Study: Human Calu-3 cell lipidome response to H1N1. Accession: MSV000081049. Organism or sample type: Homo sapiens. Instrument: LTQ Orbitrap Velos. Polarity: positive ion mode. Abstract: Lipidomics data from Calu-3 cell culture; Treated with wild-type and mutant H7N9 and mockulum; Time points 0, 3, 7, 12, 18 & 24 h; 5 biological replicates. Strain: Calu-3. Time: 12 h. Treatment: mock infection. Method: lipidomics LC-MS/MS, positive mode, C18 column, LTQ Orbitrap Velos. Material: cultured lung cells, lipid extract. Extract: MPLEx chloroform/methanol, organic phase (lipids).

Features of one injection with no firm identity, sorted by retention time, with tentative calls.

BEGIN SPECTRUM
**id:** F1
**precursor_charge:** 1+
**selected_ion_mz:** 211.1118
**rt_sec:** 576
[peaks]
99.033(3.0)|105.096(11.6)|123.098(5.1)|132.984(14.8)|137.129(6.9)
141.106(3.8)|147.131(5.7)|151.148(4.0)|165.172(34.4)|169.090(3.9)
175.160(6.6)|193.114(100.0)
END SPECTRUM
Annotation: Ion formula C15H15O+; adduct and structure open. A better scan would help confirm this. Much of the strong signal is not assigned to this ion.

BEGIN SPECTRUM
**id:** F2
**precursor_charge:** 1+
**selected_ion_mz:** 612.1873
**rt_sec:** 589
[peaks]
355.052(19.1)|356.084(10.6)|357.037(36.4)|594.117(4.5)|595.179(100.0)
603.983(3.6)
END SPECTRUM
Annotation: Likely siloxane background ion. A better scan would help confirm this.

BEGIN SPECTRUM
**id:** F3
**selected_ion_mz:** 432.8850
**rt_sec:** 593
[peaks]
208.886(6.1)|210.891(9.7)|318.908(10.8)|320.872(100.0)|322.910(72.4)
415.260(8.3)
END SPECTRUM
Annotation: Likely inorganic or metal-containing ion. A better scan would help confirm this.

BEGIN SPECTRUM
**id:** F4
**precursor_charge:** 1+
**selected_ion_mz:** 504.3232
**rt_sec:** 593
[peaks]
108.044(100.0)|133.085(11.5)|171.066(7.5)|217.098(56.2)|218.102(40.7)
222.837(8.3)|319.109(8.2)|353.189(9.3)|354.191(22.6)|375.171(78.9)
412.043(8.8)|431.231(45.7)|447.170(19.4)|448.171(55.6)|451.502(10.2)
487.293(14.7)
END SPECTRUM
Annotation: Tentative composition C29H47NO4P+.

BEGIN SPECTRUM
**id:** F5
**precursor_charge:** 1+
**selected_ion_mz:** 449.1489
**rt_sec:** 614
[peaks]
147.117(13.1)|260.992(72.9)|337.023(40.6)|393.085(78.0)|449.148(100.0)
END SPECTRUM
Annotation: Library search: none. Formula candidates: C19H31O8P2+ (score 0.38, explains 80%); C24H27NaO5P+ (score 0.15, explains 80%). Precursor loses C4H8 to 393.085. By mass alone: 147.117 C11H15+.

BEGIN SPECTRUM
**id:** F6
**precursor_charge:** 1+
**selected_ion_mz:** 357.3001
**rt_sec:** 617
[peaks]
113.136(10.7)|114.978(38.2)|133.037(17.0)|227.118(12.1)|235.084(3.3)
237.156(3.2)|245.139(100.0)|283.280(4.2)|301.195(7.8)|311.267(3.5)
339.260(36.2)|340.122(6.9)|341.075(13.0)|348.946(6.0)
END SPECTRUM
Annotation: Ion formula C21H41O4+; adduct and structure open. A better scan would help confirm this. Much of the strong signal is not assigned to this ion.

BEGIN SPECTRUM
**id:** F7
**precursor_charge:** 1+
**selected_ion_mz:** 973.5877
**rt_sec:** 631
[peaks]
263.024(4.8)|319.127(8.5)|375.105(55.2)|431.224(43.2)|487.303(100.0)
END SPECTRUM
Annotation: Tentative composition C58H87O8P2+. A better scan would help confirm this.

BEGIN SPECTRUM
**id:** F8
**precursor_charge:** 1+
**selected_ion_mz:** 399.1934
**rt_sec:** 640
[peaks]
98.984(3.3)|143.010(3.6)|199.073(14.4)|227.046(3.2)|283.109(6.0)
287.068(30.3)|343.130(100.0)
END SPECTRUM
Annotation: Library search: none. Formula candidates: C20H32O6P+ (score 0.54, explains 100%). The first would be C20H31O6P as [M+H]+. Assuming C20H32O6P+: main product ions: 343.130 C16H24O6P+, 287.068 C12H16O6P+, 283.109 C14H20O4P+, 199.073 C6H16O5P+. Precursor loses C4H8 to 343.130.

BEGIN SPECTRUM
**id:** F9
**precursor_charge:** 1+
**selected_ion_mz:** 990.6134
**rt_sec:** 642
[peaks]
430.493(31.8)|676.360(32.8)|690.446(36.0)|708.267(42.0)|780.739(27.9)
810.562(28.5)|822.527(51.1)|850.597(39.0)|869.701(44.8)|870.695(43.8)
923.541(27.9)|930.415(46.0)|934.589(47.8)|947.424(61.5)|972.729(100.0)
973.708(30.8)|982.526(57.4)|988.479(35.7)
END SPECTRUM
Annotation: Tentative composition C58H90NO8P2+. Another ion of the same compound would help confirm this.

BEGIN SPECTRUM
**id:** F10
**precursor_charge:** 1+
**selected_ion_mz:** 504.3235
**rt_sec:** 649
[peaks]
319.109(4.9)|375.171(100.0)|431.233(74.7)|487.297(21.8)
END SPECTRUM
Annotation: Tentative composition C29H47NO4P+.
Peak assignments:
m/z 319.109 C17H20O4P+
m/z 375.171 C21H28O4P+
m/z 431.233 C25H36O4P+ (loss of C4H11N)
m/z 487.297 C29H44O4P+ (loss of NH3)
Possible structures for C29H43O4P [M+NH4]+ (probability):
CC(C)(C)c1cc2c(c(C(C)(C)C)c1)OP(=O)(O)Oc1c(cc(C(C)(C)C)cc1C(C)(C)C)C2 0.29
something else 0.71

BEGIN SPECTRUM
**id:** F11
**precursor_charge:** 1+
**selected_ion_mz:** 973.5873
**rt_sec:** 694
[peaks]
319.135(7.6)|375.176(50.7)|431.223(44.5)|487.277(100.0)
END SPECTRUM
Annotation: Tentative composition C58H87O8P2+. A better scan would help confirm this.
Peak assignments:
m/z 431.223 C28H31O4+
Possible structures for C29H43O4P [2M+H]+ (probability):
CC(C)(C)c1cc2c(c(C(C)(C)C)c1)OP(=O)(O)Oc1c(cc(C(C)(C)C)cc1C(C)(C)C)C2 0.30
something else 0.70

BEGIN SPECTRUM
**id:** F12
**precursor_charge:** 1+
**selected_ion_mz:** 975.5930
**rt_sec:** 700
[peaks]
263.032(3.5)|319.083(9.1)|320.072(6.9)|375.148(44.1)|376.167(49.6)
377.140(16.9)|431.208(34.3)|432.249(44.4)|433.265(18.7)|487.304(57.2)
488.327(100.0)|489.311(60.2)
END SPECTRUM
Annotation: Tentative composition C58H87O8P2+. What was isolated is the M+2 isotope of that ion.

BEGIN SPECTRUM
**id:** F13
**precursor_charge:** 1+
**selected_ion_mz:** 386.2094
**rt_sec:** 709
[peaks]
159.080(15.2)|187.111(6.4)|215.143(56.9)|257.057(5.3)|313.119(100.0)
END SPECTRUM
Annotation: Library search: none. Formula candidates: C19H33NO5P+ (score 0.73, explains 86%); C24H29NNaO2+ (score 0.08, explains 86%). The first would be C19H32NO5P as [M+H]+. Assuming C19H33NO5P+: main product ions: 313.119 C15H22O5P+, 257.057 C11H14O5P+, 215.143 C15H19O+, 187.111 C13H15O+, 159.080 C11H11O+.

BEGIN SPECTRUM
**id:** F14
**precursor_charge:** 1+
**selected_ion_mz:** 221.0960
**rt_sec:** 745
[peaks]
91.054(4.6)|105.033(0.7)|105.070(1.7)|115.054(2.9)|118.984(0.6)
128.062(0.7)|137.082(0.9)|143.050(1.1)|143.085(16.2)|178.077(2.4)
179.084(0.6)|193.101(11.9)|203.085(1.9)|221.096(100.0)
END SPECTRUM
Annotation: Ion formula C16H13O+; adduct and structure open.
Peak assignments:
m/z 91.054 C7H7+
m/z 105.033 C7H5O+
m/z 105.070 C8H9+
m/z 115.054 C9H7+
m/z 143.050 C10H7O+ (loss of C6H6)
m/z 178.077 C14H10+•
m/z 193.101 C15H13+ (loss of CO)
m/z 203.085 C16H11+ (loss of H2O)
m/z 221.096 C16H13O+ precursor

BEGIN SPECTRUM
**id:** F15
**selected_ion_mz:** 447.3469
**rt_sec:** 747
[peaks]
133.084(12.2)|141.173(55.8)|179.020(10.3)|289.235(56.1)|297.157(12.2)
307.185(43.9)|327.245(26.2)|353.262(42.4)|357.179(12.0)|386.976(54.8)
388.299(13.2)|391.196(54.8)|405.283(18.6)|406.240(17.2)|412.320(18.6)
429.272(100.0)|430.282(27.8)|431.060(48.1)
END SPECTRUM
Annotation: Tentative composition C28H47O4+. Much of the strong signal is not assigned to this ion.

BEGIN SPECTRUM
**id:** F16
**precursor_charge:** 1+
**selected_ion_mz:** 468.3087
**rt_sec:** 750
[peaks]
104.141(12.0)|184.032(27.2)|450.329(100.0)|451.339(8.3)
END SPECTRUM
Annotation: Tentative composition C22H47NO7P+. Much of the strong signal is not assigned to this ion.

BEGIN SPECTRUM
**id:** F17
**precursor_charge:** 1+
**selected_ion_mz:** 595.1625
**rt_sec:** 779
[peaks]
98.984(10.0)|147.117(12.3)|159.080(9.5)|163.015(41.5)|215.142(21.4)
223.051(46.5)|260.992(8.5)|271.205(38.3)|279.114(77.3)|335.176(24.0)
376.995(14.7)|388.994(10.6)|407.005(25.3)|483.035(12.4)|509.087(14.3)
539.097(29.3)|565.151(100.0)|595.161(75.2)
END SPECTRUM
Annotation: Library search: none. No formula scored well. Precursor loses CH2O to 565.151. By mass alone: 147.117 C11H15+.

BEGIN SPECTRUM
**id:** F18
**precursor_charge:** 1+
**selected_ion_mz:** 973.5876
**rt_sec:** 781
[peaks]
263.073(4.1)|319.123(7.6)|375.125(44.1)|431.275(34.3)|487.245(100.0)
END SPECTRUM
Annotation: Tentative composition C58H87O8P2+. A better scan would help confirm this.

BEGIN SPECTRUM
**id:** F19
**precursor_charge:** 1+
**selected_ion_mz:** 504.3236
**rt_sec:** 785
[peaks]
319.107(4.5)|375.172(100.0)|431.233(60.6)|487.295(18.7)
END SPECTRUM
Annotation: Tentative composition C29H47NO4P+.
Peak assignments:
m/z 375.172 C21H28O4P+
m/z 431.233 C25H36O4P+ (loss of C4H11N)
m/z 487.295 C29H44O4P+ (loss of NH3)
Possible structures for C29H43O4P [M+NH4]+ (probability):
CC(C)(C)c1cc2c(c(C(C)(C)C)c1)OP(=O)(O)Oc1c(cc(C(C)(C)C)cc1C(C)(C)C)C2 0.38
something else 0.62

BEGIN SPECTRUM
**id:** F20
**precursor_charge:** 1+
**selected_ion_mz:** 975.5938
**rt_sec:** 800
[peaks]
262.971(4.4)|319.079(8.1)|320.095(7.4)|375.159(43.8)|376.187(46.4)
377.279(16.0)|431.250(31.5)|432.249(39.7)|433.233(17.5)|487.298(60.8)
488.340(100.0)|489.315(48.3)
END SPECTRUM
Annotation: Tentative composition C58H87O8P2+. What was isolated is the M+2 isotope of that ion.

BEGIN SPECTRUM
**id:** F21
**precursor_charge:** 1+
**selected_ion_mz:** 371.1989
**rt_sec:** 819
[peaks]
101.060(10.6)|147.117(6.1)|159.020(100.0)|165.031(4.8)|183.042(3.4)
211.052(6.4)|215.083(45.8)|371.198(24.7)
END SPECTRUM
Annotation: Likely metal adduct ion.

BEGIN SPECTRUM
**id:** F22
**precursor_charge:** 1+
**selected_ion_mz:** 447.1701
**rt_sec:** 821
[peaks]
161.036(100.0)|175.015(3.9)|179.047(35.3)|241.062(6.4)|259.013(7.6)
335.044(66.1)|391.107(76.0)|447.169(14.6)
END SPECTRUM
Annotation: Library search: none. Formula candidates: C20H33O7P2+ (score 0.37, explains 100%). Precursor loses C4H8 to 391.107.

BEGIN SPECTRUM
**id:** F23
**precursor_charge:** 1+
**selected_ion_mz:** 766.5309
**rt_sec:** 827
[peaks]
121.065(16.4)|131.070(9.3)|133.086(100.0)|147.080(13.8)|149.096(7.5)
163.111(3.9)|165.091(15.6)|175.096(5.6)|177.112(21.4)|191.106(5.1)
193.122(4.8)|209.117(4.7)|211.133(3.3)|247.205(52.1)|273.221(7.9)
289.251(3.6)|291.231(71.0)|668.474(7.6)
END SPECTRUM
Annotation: [M+NH4]+ of C39H72O13; a weak lead is CCCCCCCCCc1ccc(OCCOCCOCCOCCOCCOCCOCCOCCOCCOCCOCCOCCO)cc1 or something close to it. Likely class: Phenol ethers.
Peak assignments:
m/z 121.065 C8H9O+
m/z 131.070 C6H11O3+
m/z 133.086 C6H13O3+
m/z 147.080 C10H11O+
m/z 149.096 C10H13O+
m/z 165.091 C10H13O2+
m/z 175.096 C8H15O4+
m/z 177.112 C8H17O4+
m/z 191.106 C12H15O2+
m/z 193.122 C12H17O2+
m/z 209.117 C12H17O3+
m/z 247.205 C17H27O+
m/z 273.221 C19H29O+
m/z 291.231 C19H31O2+
m/z 668.474 C37H66NO9+ (loss of C2H10O4)
Possible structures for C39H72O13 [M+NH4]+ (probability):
CCCCCCCCCc1ccc(OCCOCCOCCOCCOCCOCCOCCOCCOCCOCCOCCOCCO)cc1 0.36
CCC(C)CCC(CC)c1ccc(OCCOCCOCCOCCOCCOCCOCCOCCOCCOCCOCCOCCO)cc1 0.04
CCCCCCC(C)(C)c1ccc(OCCOCCOCCOCCOCCOCCOCCOCCOCCOCCOCCOCCO)cc1 0.03
something else 0.57

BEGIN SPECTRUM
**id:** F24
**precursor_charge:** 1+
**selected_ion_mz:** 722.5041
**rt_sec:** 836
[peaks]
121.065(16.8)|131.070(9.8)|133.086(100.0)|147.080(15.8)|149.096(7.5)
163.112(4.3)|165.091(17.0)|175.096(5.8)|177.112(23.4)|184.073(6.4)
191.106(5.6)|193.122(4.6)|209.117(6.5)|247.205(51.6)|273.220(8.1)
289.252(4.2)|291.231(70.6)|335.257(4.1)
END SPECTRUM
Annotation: [M+NH4]+ of C37H68O12; a weak lead is CCCCCCCCCc1ccc(OCCOCCOCCOCCOCCOCCOCCOCCOCCOCCOCCO)cc1 or something close to it. Likely class: Phenol ethers.
Peak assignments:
m/z 121.065 C8H9O+
m/z 131.070 C6H11O3+
m/z 133.086 C6H13O3+
m/z 147.080 C10H11O+
m/z 149.096 C10H13O+
m/z 163.112 C11H15O+
m/z 165.091 C10H13O2+
m/z 175.096 C8H15O4+
m/z 177.112 C8H17O4+
m/z 191.106 C12H15O2+
m/z 193.122 C12H17O2+
m/z 209.117 C12H17O3+
m/z 247.205 C17H27O+
m/z 273.220 C19H29O+
m/z 289.252 C20H33O+
m/z 291.231 C19H31O2+
m/z 335.257 C21H35O3+
Possible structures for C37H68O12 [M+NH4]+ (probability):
CCCCCCCCCc1ccc(OCCOCCOCCOCCOCCOCCOCCOCCOCCOCCOCCO)cc1 0.34
CCCCCCC(C)(C)c1ccc(OCCOCCOCCOCCOCCOCCOCCOCCOCCOCCOCCO)cc1 0.05
CCC(C)CCC(CC)c1ccc(OCCOCCOCCOCCOCCOCCOCCOCCOCCOCCOCCO)cc1 0.05
CCCCCC(C)(CC)c1ccc(OCCOCCOCCOCCOCCOCCOCCOCCOCCOCCOCCO)cc1 0.04
something else 0.52

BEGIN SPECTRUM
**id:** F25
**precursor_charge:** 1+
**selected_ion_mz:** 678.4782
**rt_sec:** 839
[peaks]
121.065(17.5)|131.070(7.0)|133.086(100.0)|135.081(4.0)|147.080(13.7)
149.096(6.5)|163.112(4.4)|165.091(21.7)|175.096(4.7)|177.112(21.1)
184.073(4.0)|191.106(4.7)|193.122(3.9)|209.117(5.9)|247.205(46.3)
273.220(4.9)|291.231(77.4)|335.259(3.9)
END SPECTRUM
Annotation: [M+NH4]+ of C35H64O11; a weak lead is CCCCCCCCCc1ccc(OCCOCCOCCOCCOCCOCCOCCOCCOCCOCCO)cc1 or something close to it. Likely class: Phenol ethers.
Peak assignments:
m/z 121.065 C8H9O+
m/z 131.070 C6H11O3+
m/z 133.086 C6H13O3+
m/z 147.080 C10H11O+
m/z 149.096 C10H13O+
m/z 163.112 C11H15O+
m/z 165.091 C10H13O2+
m/z 175.096 C8H15O4+
m/z 177.112 C8H17O4+
m/z 191.106 C12H15O2+
m/z 209.117 C12H17O3+
m/z 247.205 C17H27O+
m/z 273.220 C19H29O+
m/z 291.231 C19H31O2+
Possible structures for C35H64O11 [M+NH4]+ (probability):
CCCCCCCCCc1ccc(OCCOCCOCCOCCOCCOCCOCCOCCOCCOCCO)cc1 0.27
CC(C)CC(C)CC(C)c1ccc(OCCOCCOCCOCCOCCOCCOCCOCCOCCOCCO)cc1 0.06
CCC(C)CCC(CC)c1ccc(OCCOCCOCCOCCOCCOCCOCCOCCOCCOCCO)cc1 0.06
CCCCCCC(C)(C)c1ccc(OCCOCCOCCOCCOCCOCCOCCOCCOCCOCCO)cc1 0.04
CC(C)CCCCCCc1ccc(OCCOCCOCCOCCOCCOCCOCCOCCOCCOCCO)cc1 0.03
something else 0.54
